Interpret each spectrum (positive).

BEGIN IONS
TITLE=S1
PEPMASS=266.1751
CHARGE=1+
75.045 37 C3H7O2+
83.050 15 C5H7O+
101.060 64 C5H9O2+
103.039 292 C4H7O3+
104.107 50 C5H14NO+
111.044 48 C6H7O2+
124.076 48 C7H10NO+
127.039 17 C6H7O3+
138.128 13 C9H16N+
147.065 38
148.112 12 C10H14N+
149.062 13
164.143 42 C11H18N+
166.123 17 C10H16NO+
167.082 13
174.091 12
175.061 41
178.086 12 C10H12NO2+ loss of C5H12O
180.138 17
188.107 12 C12H14NO+ loss of C3H10O2
192.101 24
192.138 16 C12H18NO+ loss of C3H6O2
198.112 47 C10H16NO3+ loss of C5H8
202.086 13
206.082 11
206.117 33 C12H16NO2+ loss of C3H8O
206.155 14 C13H20NO+ loss of C2H4O2
220.099 15
220.133 27 C13H18NO2+ loss of C2H6O
222.150 13 C13H20NO2+ loss of C2H4O
234.096 12
234.115 35
248.090 36
248.128 156
248.167 30
266.176 999 C15H24NO3+ (precursor)
END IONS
Best ion formula, uncertain: C15H24NO3+. Confidence 0.64. Eluted at 40 s.

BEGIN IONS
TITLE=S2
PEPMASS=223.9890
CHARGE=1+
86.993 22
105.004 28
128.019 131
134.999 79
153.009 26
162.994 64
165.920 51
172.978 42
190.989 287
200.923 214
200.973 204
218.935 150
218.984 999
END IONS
Likely inorganic or metal-containing ion. A better scan would help confirm this. Confidence 0.78. Eluted at 34 s.

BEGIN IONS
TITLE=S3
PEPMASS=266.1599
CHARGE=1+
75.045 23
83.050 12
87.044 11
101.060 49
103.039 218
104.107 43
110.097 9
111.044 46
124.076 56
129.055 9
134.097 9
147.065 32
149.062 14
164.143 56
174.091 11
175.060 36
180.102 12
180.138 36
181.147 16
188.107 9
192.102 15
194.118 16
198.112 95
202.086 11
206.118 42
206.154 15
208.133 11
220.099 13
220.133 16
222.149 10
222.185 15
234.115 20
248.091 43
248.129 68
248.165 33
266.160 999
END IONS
Reads as magnesium adduct ion (MgC13H24NO3+). Confidence 0.67. Eluted at 38 s.

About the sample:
Source given for the study: environmental samples
Instrument: Q Exactive
Study design: Dissolved organic matter from seawater collected during a student cruise in the California Current Ecosystem was extracted on PPL cartridges and profiled by LC-MS.
Material: seawater dissolved organic matter
Setting: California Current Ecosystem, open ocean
Extract: solid-phase extraction, PPL cartridge
Dataset: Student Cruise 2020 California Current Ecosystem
